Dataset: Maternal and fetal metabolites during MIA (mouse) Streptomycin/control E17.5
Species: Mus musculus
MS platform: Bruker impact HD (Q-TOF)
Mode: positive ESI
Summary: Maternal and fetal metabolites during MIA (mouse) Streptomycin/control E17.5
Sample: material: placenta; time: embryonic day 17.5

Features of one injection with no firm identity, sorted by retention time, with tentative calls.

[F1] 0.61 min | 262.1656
strong (>30%): 262.1658 [C12H24NO5+ (precursor)]
medium (5-30%): 85.0287 [C4H5O2+] 120.0826 145.0509 [C6H9O4+]
weak (<5%): 85.0064 86.0315 86.0985 98.0584 101.0553 102.0348 [C7H4N+] 103.0404 [C4H7O3+] 112.1096 128.1077 [C7H14NO+] 131.9907 144.1006 145.1122 146.0286 148.0608 [C5H10NO4+] 157.0245 162.1092 165.0061 170.0263 175.0423 185.0831 186.0954 188.9876 189.0103 190.0658 199.0806 200.1266 203.0929 [C9H15O5+ loss of C3H9N] 216.1444 219.0397 243.1289 246.1267 260.0437
-> Best ion formula, uncertain: C12H24NO5+. Confidence 0.76.

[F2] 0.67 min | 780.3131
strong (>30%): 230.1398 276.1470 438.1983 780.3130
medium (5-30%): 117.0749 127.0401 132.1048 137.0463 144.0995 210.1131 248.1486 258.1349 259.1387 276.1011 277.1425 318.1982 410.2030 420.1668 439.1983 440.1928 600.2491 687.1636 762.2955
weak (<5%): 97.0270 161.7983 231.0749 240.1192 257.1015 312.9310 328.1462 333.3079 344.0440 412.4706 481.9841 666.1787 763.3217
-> Precursor loses C6H12O6 to 600.2491. Low-mass fragments fit 137.0463 C5H5N4O+, 127.0401 C6H7O3+. No confident formula. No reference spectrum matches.

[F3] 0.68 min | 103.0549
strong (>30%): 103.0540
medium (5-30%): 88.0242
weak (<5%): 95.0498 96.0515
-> The ion is C8H7+. Possibly formed in the source.

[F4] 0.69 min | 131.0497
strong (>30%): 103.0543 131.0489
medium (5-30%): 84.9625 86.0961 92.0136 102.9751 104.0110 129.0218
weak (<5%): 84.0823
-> Precursor loses CO to 103.0543. Low-mass fragments fit 103.0543 C8H7+. No confident formula. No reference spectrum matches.

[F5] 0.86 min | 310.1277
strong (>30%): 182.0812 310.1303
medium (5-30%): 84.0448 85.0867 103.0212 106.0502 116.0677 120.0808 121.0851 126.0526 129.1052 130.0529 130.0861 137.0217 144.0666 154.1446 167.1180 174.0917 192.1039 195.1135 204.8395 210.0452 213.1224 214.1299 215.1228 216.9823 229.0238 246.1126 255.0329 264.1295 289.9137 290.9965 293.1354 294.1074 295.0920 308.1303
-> Best ion formula, uncertain: C15H20NO6+. A better scan would help confirm this.

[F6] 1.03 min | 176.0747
strong (>30%): 159.0481 [C7H11O2S+ loss of NH3] 176.0750 [C7H14NO2S+ (precursor)]
medium (5-30%): 86.9881 87.0265 [C4H7S+ loss of C3H7NO2] 147.0008 160.0488
weak (<5%): 96.0755 100.9928 102.0945 104.0536 [C4H10NS+ loss of C3H4O2] 115.0330 128.0819 128.9872 130.0320 [C5H8NOS+ loss of C2H6O] 130.0693 [C6H12NS+ loss of CH2O2] 130.9997 135.0014 140.0413 149.0106 153.0130 156.0767 161.0479 164.9734 165.0081 165.0374 167.0263 171.0233
-> C7H14NO2S+; most likely C7H13NO2S as [M+H]+. No structure assigned. A better scan would help confirm this. Confidence 0.78.

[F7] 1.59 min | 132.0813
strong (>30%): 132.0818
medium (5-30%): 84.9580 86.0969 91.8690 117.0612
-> The ion is C9H10N+. A better scan would help confirm this.

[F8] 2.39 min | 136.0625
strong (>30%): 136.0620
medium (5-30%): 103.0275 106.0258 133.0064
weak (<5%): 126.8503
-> Best ion formula, uncertain: C5H6N5+. Possibly formed in the source.

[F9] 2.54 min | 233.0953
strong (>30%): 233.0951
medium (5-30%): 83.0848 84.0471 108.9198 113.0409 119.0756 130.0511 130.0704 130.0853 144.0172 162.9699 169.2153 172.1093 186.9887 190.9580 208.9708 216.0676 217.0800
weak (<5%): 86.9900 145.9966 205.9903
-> Best ion formula, uncertain: C9H17N2O3S+. A better scan would help confirm this.

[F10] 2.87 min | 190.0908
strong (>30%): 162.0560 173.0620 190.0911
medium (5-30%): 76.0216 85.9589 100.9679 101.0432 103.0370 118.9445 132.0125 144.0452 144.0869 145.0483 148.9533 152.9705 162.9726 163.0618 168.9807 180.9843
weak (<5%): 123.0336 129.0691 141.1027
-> Best ion formula, uncertain: C8H16NO2S+. A better scan would help confirm this.

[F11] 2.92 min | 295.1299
strong (>30%): 120.0820 [C8H10N+] 166.0867 [C9H12NO2+] 295.1304 [C14H19N2O5+ (precursor)]
medium (5-30%): 84.0448 [C4H6NO+] 103.0577 121.0858 130.0473 131.0524 132.0537 168.0912 186.0862 193.0342 197.1308 197.9530 206.0891 206.9972 232.0896 233.0869 234.0685 237.0048 251.7676 253.0898 253.1672 278.1058 293.1787 293.2069
weak (<5%): 110.0642 124.0612 [C3H10NO4+] 136.0639 149.0577 150.0646
-> [M+H]+ of C14H18N2O5; best candidate, uncertain: Glutamylphenylalanine, NC(CCC(=O)NC(Cc1ccccc1)C(=O)O)C(=O)O. Likely class: Carboxylic acids and derivatives. Confidence 0.58.
Ranked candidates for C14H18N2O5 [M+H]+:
Glutamylphenylalanine, NC(CCC(=O)NC(Cc1ccccc1)C(=O)O)C(=O)O 0.58
none of these 0.42

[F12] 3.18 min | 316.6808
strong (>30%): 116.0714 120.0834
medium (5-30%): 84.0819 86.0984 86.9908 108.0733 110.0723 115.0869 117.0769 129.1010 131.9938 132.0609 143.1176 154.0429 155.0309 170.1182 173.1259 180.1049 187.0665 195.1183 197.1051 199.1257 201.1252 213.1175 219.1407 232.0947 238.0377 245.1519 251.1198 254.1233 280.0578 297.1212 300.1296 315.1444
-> Low-mass fragments fit 116.0714 C5H10NO2+, 115.0869 C5H11N2O+. No confident formula. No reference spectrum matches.

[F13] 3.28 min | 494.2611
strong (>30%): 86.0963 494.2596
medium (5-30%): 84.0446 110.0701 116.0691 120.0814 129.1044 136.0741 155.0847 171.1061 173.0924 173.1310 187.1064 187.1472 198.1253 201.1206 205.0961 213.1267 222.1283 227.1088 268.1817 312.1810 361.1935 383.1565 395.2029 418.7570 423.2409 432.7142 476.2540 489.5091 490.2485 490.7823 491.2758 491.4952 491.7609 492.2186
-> Low-mass fragments fit 173.0924 C7H13N2O3+, 120.0814 C8H10N+, 86.0963 C5H12N+, 84.0446 C4H6NO+. Often a marker: 120.0814 (phenylalanine immonium), 86.0963 (leucine or isoleucine immonium), 84.0446 (glutamate or glutamine fragment); isomers are possible. No confident formula. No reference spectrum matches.

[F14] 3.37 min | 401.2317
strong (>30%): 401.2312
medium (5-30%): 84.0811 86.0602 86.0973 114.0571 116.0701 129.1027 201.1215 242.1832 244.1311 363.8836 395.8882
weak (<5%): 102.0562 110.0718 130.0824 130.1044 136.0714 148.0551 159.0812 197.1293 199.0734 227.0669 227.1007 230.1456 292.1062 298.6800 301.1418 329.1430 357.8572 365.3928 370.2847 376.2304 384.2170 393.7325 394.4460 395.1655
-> Low-mass fragments fit 129.1027 C6H13N2O+, 110.0718 C5H8N3+, 86.0973 C5H12N+, 86.0602 C4H8NO+, 84.0811 C5H10N+. Often a marker: 86.0973 (leucine or isoleucine immonium), 84.0811 (lysine or pipecolate immonium); isomers are possible. No confident formula. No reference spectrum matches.

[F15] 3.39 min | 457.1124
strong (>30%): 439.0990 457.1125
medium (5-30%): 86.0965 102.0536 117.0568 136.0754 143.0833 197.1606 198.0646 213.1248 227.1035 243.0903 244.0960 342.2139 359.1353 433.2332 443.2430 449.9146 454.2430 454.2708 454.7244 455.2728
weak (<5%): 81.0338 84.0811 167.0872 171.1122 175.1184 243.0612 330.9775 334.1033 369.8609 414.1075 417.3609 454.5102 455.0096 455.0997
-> The ion is C17H22N4O9P+.

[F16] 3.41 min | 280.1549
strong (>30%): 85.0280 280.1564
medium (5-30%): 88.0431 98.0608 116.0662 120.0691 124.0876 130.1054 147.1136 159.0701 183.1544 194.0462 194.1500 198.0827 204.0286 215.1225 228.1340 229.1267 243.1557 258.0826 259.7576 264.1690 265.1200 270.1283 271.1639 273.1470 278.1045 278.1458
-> Best ion formula, uncertain: C15H22NO4+.
